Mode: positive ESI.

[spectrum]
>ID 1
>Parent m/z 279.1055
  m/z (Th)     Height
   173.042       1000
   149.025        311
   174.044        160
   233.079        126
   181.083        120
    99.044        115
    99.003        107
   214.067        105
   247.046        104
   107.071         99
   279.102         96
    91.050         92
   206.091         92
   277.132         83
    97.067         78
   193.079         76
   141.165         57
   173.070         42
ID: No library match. No confident formula. Neutral losses: C6H12O6 to 99.044. Observed at 5.5 min.

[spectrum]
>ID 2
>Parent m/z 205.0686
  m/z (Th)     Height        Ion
    99.006       1000 C2H4NaO3+
   205.071        443
   175.021        222 C4H8NaO6+ (C2H6 lost)
    81.028        220
   107.971        139
   124.090        116
   187.090        100
    98.874         52
   178.039         37
ID: Ion C6H14NaO6+, likely [M+Na]+ of C6H14O6; structure open. This ion alone may not settle the call. Estimated probability 0.75. Observed at 5.1 min.

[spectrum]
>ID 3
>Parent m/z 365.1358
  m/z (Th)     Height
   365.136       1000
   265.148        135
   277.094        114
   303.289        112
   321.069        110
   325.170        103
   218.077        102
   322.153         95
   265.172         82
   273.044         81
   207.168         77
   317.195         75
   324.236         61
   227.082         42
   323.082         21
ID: Ion formula probably C20H22NaO5+. This ion alone may not settle the call. Observed at 5.1 min.

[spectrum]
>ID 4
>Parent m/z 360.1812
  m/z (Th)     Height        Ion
   163.076       1000 C10H11O2+
   105.035        409   C7H5O+
   104.074        187
   343.170        179
   261.005        151
   127.111        146  C8H15O+
   327.277        130
   342.906        130
   231.181        110
   358.298        110
   195.141         92
   325.153         74
   164.075         59
   271.218         43
ID: Ion formula probably C20H26NO5+. Estimated probability 0.68. Observed at 5.5 min.

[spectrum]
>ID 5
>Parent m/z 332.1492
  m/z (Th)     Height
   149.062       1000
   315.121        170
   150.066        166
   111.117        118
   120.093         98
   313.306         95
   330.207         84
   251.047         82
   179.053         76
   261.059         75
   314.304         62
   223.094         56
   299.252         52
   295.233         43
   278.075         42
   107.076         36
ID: Ion formula probably C18H22NO5+. This scan alone may not settle the call. Much of the strong signal is not assigned to this ion. Observed at 5.5 min.

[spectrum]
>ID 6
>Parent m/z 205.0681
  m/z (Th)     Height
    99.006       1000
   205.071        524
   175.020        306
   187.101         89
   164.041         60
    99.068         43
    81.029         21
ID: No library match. Tentative formulas, best first: C6H14NaO6+ 0.11. Observed at 5.0 min.

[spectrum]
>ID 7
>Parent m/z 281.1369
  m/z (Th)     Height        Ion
   135.079       1000  C9H11O+
   107.086        266   C8H11+
   169.068        240
   149.023        231  C8H5O3+
   119.088        224
   147.060        215
   174.941        202
    81.032        189
   136.087        186
   155.104        183
   217.033        135
   266.142         61
   133.002         38
ID: Ion formula probably C15H21O5+. Possibly formed in the source. Estimated probability 0.56. Observed at 5.3 min.

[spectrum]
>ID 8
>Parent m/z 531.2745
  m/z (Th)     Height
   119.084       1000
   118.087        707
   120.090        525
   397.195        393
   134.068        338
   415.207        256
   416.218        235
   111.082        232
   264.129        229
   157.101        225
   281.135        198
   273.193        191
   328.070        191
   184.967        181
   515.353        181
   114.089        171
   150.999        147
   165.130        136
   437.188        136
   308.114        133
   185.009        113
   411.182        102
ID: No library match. No confident formula. By mass alone: 157.101 C12H13+, 118.087 C5H12NO2+, 111.082 C7H11O+. Observed at 5.3 min.

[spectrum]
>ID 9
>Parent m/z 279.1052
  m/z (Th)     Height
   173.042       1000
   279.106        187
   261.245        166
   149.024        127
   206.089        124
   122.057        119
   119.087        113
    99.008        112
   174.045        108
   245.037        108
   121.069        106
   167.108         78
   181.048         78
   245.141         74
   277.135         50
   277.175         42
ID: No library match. No confident formula. By mass alone: 119.087 C9H11+, 99.008 C4H3O3+. Observed at 5.5 min.

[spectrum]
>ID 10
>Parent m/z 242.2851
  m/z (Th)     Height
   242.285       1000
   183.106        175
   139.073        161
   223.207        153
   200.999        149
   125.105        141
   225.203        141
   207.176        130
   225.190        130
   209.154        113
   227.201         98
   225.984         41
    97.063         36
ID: Ion formula probably C16H36N+. This scan alone may not settle the call. Observed at 5.6 min.

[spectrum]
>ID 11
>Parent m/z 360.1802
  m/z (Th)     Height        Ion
   163.074       1000 C10H11O2+
   279.105        144
    91.056        142
   133.065        140   C9H9O+
   164.078        131
   113.065         95
   230.104         93
   317.226         91
   223.029         84
   292.989         69
   303.030         50
   338.755         50
   310.145         43 C19H20NO3+ (CH6O2 lost)
   267.098         28
ID: Ion formula probably C20H26NO5+. Estimated probability 0.68. Observed at 5.4 min.

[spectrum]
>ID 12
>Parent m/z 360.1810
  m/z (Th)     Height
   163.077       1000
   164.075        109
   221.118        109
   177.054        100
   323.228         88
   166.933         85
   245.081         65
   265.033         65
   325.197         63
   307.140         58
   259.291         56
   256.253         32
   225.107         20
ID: Ion formula probably C20H26NO5+. This ion alone may not settle the call. Observed at 5.1 min.

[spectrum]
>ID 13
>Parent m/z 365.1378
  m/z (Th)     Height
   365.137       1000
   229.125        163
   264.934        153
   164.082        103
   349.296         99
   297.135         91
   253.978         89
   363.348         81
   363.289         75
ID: The ion is C20H22NaO5+. This ion alone may not settle the call. Observed at 5.2 min.

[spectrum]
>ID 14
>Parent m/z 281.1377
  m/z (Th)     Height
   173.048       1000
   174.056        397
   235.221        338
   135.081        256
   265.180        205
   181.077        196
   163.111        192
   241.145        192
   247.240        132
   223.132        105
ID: Ion formula probably C15H21O5+. This scan alone may not settle the call. Much of the strong signal is not assigned to this ion. Observed at 5.3 min.

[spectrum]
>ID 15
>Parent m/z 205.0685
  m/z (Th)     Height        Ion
    99.006       1000
   175.023        460
   205.068        338 C6H14NaO6+ (precursor)
   178.127        172
   187.072        172
    81.028        136
   169.083        131
   140.031        124
   176.017        122
    99.041        120 C3H8NaO2+
   145.100         83
   176.090         44
   189.149         34
ID: Ion formula probably C6H14NaO6+. This scan alone may not settle the call. Estimated probability 0.83. Observed at 5.6 min.

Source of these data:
MS platform: maXis
Run type: blank
Title: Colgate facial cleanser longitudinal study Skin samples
